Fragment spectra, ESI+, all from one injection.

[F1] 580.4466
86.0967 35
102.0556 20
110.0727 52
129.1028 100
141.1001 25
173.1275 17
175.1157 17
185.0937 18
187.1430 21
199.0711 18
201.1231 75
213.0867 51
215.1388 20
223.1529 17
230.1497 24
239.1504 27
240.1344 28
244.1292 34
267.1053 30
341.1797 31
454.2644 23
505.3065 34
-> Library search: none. No formula scored well. Fragments with one fitting formula: 129.1028 C6H13N2O+, 102.0556 C4H8NO2+, 86.0967 C5H12N+. Often a marker: 86.0967 (leucine or isoleucine immonium); isomers are possible. RT 291 s.

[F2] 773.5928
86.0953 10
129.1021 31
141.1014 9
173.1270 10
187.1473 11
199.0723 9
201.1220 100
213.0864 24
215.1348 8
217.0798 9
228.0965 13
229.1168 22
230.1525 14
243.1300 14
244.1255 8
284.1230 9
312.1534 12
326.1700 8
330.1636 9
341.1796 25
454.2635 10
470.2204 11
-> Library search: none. No formula scored well. Fragments with one fitting formula: 86.0953 C5H12N+. RT 294 s.

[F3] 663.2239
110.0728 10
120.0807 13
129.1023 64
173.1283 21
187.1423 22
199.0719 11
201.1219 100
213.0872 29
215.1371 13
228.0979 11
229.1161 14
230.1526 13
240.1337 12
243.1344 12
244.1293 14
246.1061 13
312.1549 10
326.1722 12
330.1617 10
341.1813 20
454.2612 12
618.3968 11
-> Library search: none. No formula scored well. Fragments with one fitting formula: 129.1023 C6H13N2O+, 120.0807 C8H10N+. RT 296 s.

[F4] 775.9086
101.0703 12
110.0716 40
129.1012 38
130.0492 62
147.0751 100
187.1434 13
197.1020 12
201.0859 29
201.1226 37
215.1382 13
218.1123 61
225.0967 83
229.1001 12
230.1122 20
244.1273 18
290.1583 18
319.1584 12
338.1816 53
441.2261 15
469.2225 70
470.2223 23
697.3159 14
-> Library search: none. No formula scored well. Fragments with one fitting formula: 147.0751 C5H11N2O3+, 130.0492 C5H8NO3+, 101.0703 C4H9N2O+. RT 307 s.

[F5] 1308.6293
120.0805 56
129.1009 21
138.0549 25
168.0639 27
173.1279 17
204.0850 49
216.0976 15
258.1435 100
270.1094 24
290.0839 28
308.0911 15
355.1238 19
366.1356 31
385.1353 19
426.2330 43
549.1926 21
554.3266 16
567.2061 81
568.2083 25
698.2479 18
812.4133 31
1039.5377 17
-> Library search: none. No formula scored well. Fragments with one fitting formula: 138.0549 C7H8NO2+, 120.0805 C8H10N+. Often a marker: 120.0805 (phenylalanine immonium); isomers are possible. RT 312 s.

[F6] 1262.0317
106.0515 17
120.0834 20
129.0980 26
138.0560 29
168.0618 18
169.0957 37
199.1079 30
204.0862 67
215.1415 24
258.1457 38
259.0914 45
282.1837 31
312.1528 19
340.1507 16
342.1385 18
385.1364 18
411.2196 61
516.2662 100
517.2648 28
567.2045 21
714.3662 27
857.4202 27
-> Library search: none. No formula scored well. RT 323 s.

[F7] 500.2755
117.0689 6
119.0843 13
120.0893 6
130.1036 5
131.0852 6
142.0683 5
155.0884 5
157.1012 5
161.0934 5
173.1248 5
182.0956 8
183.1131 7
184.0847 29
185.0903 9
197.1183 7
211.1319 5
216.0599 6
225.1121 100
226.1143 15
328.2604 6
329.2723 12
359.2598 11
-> Likely the lipid LPE 20:5 (C25H42NO7P, [M+H]+). This scan alone may not settle the call. RT 359 s.
Annotated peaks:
  117.0689 C9H9+
  119.0843 C9H11+
  131.0852 C10H11+
  157.1012 C12H13+
  182.0956 C13H12N+
  183.1131 C7H20O3P+
  211.1319 C12H19O3+
  225.1121 C12H17O4+
  329.2723 C22H35NO+•

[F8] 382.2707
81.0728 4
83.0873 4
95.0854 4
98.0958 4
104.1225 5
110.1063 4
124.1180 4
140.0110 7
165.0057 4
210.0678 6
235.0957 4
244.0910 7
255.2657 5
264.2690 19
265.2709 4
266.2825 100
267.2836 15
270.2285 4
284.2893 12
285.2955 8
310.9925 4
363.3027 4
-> Ion formula C18H41NO5P+; adduct and structure open. RT 360 s.

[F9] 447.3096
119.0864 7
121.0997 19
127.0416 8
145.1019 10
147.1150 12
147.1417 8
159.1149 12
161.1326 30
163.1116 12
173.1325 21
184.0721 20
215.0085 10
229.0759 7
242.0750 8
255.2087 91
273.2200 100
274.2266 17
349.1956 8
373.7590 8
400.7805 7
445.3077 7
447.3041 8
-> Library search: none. No formula scored well. Fragments with one fitting formula: 173.1325 C13H17+, 163.1116 C11H15O+, 161.1326 C12H17+. RT 413 s.

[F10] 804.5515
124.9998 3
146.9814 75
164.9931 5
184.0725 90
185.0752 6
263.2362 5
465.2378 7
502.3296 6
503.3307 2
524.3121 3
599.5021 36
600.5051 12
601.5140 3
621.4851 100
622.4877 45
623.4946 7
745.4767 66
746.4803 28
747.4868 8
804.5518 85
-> Ion C44H80NNaO8P+, likely [M+Na]+ of C44H80NO8P; structure open. Class: Glycerophospholipids. RT 494 s.
Annotated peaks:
  146.9814 C2H5NaO4P+
  263.2362 C18H31O+
  502.3296 C26H49NO6P+
  745.4767 C41H71NaO8P+ loss of C3H9N
  804.5518 precursor

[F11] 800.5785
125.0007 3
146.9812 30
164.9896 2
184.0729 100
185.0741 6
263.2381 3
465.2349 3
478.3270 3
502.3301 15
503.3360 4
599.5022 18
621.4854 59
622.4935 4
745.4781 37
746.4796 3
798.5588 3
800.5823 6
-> Tentatively the lipid PC 36:3;O (C44H82NO9P, [M+H]+). RT 495 s.
Annotated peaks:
  184.0729 C5H15NO4P+
  502.3301 C26H49NO6P+
  599.5022 C39H67O4+
  622.4935 C37H69NO4P+ loss of C7H14O5
  800.5823 precursor

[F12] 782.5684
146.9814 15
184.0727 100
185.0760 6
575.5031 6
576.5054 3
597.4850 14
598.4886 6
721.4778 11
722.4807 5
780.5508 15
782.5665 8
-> Tentative composition C44H81NO8P+. Class: Glycerophospholipids. RT 502 s.
Annotated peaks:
  184.0727 C5H15NO4P+
  575.5031 C37H67O4+
  782.5665 precursor

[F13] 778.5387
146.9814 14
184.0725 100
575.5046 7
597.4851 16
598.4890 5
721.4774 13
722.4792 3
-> Ion C44H77NO8P+, likely [M+H]+ of C44H76NO8P; structure open. Class: Glycerophospholipids. RT 504 s.
Annotated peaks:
  184.0725 C5H15NO4P+
  721.4774 C41H70O8P+ loss of C3H7N

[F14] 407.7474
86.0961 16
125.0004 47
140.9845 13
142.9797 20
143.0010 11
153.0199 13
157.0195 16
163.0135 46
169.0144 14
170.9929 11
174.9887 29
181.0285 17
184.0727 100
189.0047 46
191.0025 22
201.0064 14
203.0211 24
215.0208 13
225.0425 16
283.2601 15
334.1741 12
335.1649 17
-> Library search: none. No formula scored well. Fragments with one fitting formula: 86.0961 C5H12N+. RT 512 s.

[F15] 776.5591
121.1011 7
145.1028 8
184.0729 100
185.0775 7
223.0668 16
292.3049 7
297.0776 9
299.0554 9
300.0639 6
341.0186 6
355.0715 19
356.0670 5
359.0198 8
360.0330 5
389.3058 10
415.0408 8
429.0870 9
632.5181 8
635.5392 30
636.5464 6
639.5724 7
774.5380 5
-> Tentative composition C45H79NO7P+. Class: Glycerophospholipids. RT 585 s.
Annotated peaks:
  121.1011 C9H13+
  184.0729 C5H15NO4P+
  389.3058 C25H41O3+
  632.5181 C39H71NO3P+ loss of C6H8O4
  635.5392 C43H71O3+ loss of C2H8NO4P
  636.5464 C39H75NO3P+ loss of C6H4O4
  639.5724 C43H75O3+ loss of C2H4NO4P

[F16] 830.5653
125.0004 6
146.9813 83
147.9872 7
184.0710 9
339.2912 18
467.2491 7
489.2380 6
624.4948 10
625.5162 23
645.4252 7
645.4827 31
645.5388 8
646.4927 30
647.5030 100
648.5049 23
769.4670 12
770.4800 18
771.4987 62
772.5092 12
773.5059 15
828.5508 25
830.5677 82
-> Likely the lipid PC 38:5 (C46H82NO8P, [M+Na]+). RT 638 s.
Annotated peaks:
  146.9813 C2H5NaO4P+
  339.2912 C24H37N+•
  489.2380 C25H39NaO6P+
  830.5677 precursor

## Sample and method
Source: Mus musculus
MS platform: impact
Method: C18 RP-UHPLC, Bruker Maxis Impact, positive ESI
Health: colorectal cancer
Material: caecum tissue
Extract: methanol-water (1:1)
Title: SEED Grants - Intestinal FXR agonism protects against colon cancer via secondary metabolites communication
Keywords: SEED Grants, Mouse, GNPS, Metabolomics
